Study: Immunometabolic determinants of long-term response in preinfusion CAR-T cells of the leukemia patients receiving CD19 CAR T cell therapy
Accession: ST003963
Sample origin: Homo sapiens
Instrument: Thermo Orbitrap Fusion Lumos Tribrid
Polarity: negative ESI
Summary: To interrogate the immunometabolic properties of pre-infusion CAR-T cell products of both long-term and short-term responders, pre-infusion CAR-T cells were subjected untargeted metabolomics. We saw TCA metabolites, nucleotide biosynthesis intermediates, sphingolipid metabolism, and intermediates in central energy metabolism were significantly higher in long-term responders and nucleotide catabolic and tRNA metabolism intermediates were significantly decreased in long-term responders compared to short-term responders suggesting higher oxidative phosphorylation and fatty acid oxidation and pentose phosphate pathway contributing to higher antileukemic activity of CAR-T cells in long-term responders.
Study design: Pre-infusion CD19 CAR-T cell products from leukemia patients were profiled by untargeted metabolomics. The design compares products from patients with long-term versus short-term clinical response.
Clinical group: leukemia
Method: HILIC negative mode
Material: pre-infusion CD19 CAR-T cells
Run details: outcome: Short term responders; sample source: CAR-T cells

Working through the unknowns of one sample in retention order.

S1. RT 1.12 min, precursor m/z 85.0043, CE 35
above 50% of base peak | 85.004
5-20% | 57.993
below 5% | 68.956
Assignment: Ion formula probably C2HN2O2-.
Candidates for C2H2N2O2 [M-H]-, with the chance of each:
1-cyano-N-hydroxyformamide, N#CC(=O)NO: 39%
Furoxan, [O-][n+]1ccno1: 8%
none of these: 53%
Fragment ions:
85.004 precursor
57.993 CNO2- loss of HCN

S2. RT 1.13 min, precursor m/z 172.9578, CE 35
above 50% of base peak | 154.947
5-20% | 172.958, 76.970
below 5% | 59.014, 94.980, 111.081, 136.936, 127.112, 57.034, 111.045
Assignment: Reads as inorganic or metal-containing ion.

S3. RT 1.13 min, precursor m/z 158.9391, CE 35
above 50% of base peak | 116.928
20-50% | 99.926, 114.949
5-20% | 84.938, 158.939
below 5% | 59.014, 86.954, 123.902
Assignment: Reads as inorganic or metal-containing ion.

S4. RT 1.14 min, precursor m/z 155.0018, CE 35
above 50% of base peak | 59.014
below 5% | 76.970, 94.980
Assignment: Ion formula probably C3H7O5S-. The call may need more than this one scan.
Candidates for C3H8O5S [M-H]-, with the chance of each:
LLQ, O=S(=O)(O)CC(O)CO: 45%
2,2-dihydroxypropane-1-sulfonic acid, CC(O)(O)CS(=O)(=O)O: 3%
none of these: 52%
Fragment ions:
59.014 C2H3O2- loss of CH4O3S

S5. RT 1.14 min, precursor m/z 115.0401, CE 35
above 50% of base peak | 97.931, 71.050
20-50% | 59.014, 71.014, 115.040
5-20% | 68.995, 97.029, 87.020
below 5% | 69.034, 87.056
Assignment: Ion formula C5H7O3-; adduct and structure open. The spectrum may be mixed.
Fragment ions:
115.040 precursor
97.029 C5H5O2- loss of H2O
71.050 C4H7O- loss of CO2
71.014 C3H3O2- loss of C2H4O
59.014 C2H3O2- loss of C3H4O

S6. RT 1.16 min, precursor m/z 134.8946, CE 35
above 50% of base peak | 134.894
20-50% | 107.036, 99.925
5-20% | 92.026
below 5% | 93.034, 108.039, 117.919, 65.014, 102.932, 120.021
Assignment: Reads as inorganic or metal-containing ion. This scan alone may not settle the call.

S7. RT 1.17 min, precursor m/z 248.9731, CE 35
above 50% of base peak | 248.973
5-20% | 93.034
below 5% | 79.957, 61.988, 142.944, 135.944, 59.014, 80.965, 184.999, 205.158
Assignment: No confident formula. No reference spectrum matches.

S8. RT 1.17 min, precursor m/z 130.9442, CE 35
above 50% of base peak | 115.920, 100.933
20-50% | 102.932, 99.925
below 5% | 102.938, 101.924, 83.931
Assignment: Reads as inorganic or metal-containing ion.

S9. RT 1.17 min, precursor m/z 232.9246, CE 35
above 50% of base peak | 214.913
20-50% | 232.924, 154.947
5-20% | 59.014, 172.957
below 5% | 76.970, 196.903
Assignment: Reads as inorganic or metal-containing ion.

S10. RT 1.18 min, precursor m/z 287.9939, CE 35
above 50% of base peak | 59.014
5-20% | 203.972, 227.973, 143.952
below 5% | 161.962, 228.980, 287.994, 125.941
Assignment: Fragments with one fitting formula: 59.014 C2H3O2-. Tentative formulas, best first: C8H6N3O7S- (score 0.13, explains 95%); C8H8N3O5P2- (score 0.08, explains 95%). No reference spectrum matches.

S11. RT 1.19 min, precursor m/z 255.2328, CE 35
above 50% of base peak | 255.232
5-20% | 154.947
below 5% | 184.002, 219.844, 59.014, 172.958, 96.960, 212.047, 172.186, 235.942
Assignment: C16H31O2-; most likely C16H32O2 as [M-H]-. No structure assigned.

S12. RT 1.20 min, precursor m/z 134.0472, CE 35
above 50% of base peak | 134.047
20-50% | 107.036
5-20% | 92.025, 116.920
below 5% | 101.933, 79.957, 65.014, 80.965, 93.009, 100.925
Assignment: Likely Adenine, Nc1nc[nH]c2ncnc1-2 or a close isomer (C5H5N5, [M-H]-).
Candidates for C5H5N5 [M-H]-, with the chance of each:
Adenine, Nc1nc[nH]c2ncnc1-2: 45%
none of these: 55%
Fragment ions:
134.047 precursor
107.036 C4H3N4- loss of HCN
92.025 C4H2N3- loss of CH2N2
65.014 C3HN2- loss of C2H3N3

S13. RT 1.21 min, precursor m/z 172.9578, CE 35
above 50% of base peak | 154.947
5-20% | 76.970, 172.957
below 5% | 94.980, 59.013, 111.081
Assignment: Reads as inorganic or metal-containing ion.

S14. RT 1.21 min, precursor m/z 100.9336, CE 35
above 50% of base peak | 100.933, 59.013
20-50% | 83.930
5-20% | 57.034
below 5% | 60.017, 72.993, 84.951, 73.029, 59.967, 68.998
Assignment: No confident formula. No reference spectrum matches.

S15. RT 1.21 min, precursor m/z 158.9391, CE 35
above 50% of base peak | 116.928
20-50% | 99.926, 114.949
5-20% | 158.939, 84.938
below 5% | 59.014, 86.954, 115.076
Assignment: Reads as inorganic or metal-containing ion.

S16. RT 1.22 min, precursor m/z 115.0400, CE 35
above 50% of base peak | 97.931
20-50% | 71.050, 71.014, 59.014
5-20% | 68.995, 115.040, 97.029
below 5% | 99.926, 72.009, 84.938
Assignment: Ion formula C5H7O3-; adduct and structure open. The spectrum may be mixed.

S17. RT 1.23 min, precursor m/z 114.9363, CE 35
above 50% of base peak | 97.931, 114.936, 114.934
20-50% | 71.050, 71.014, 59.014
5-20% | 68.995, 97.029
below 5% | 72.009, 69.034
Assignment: No confident formula. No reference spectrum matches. The spectrum may be mixed.

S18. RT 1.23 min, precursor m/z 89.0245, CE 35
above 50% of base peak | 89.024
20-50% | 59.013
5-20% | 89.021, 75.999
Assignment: C3H5O3-; most likely C3H6O3 as [M-H]-. No structure assigned. This scan alone may not settle the call.
Candidates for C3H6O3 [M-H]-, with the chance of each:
3-hydroxypropionic acid, O=C(O)CCO: 30%
oxetane-2,2-diol, OC1(O)CCO1: 8%
Methoxyacetic acid, COCC(=O)O: 7%
none of these: 55%
Fragment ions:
89.024 precursor
59.013 C2H3O2- loss of CH2O

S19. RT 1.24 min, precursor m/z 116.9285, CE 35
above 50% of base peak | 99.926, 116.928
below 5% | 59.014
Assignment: Reads as inorganic or metal-containing ion. This scan alone may not settle the call.

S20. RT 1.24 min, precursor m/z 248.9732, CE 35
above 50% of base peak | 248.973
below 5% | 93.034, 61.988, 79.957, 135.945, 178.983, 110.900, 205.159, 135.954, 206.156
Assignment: No confident formula. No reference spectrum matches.

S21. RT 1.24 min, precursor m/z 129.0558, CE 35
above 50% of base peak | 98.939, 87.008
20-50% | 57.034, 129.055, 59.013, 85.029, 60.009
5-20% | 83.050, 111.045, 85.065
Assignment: Ion formula C6H9O3-; adduct and structure open.
Fragment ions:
129.055 precursor
111.045 C6H7O2- loss of H2O
87.008 C3H3O3- loss of C3H6
85.065 C5H9O- loss of CO2
85.029 C4H5O2- loss of C2H4O
83.050 C5H7O- loss of CH2O2
59.013 C2H3O2- loss of C4H6O
57.034 C3H5O- loss of C3H4O2

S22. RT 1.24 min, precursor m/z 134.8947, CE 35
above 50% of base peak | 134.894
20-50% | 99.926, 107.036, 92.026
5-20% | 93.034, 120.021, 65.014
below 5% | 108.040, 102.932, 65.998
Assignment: Reads as inorganic or metal-containing ion. This scan alone may not settle the call.

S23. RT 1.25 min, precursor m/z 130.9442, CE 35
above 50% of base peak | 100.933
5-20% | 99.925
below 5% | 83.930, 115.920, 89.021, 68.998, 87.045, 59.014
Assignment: Reads as inorganic or metal-containing ion.

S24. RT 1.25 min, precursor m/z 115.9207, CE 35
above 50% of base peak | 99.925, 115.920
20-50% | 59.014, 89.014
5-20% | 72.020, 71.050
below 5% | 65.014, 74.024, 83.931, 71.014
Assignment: No confident formula. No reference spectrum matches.

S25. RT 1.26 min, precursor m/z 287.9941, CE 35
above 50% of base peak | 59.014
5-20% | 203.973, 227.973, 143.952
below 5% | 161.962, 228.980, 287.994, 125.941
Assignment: Fragments with one fitting formula: 59.014 C2H3O2-. Tentative formulas, best first: C8H8N3O5P2- (score 0.19, explains 95%). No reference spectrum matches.

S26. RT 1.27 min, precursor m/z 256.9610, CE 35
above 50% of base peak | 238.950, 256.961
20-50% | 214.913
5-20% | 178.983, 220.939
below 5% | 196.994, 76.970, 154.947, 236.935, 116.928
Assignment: Reads as inorganic or metal-containing ion.

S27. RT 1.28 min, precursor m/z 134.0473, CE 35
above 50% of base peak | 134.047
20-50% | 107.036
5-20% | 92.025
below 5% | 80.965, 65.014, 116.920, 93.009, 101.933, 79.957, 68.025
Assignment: Likely Adenine, Nc1nc[nH]c2ncnc1-2 or a close isomer (C5H5N5, [M-H]-).
Candidates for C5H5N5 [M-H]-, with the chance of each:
Adenine, Nc1nc[nH]c2ncnc1-2: 45%
none of these: 55%
Fragment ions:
134.047 precursor
107.036 C4H3N4- loss of HCN
92.025 C4H2N3- loss of CH2N2
65.014 C3HN2- loss of C2H3N3

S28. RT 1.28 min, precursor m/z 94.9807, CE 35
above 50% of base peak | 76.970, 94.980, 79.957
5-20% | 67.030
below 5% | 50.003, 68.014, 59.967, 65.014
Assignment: Reads as inorganic or metal-containing ion.

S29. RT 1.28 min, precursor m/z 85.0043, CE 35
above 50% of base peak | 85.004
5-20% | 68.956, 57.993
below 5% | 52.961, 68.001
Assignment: Ion formula probably C2HN2O2-.

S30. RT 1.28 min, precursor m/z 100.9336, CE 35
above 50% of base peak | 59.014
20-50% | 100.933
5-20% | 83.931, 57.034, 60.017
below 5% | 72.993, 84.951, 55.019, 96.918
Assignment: No confident formula. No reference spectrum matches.
